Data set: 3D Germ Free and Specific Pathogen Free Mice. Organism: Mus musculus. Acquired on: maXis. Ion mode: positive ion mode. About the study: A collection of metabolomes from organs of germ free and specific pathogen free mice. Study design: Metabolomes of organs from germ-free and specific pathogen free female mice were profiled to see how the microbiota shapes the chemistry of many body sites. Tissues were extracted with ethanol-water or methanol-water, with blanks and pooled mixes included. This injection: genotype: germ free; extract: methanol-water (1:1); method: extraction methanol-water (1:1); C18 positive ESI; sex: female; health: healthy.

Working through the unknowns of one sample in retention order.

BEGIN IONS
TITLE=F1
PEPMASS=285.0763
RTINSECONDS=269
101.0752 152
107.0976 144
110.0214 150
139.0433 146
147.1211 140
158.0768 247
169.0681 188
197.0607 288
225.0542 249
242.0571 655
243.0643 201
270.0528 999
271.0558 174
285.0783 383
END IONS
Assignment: Main product ions: 243.0643 C14H11O4+, 225.0542 C14H9O3+, 197.0607 C13H9O2+. Ion C16H13O5+, likely [M+H]+ of C16H12O5; structure open.

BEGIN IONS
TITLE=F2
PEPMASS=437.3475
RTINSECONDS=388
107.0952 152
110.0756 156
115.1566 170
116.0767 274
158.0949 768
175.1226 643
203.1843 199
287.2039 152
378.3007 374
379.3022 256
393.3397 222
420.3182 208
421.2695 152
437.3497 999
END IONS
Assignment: Main product ions: 378.3007 C23H40NO3+, 175.1226 C11H15N2+. Best ion formula, uncertain: C24H45N4O3+. Some main peaks are unassigned, so the spectrum may be mixed.

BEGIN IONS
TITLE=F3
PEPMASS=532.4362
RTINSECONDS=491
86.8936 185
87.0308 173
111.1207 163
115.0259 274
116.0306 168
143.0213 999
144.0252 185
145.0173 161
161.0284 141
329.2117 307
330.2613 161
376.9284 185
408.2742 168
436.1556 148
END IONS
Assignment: Best ion formula, uncertain: C33H58NO4+. Some main peaks are unassigned, so the spectrum may be mixed.

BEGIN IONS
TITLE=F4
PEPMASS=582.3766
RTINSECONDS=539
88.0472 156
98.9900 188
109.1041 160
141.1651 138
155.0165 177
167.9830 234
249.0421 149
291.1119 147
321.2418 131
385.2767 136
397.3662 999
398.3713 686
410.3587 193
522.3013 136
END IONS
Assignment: Best ion formula, uncertain: C28H57NO9P+. A better scan would help confirm this.
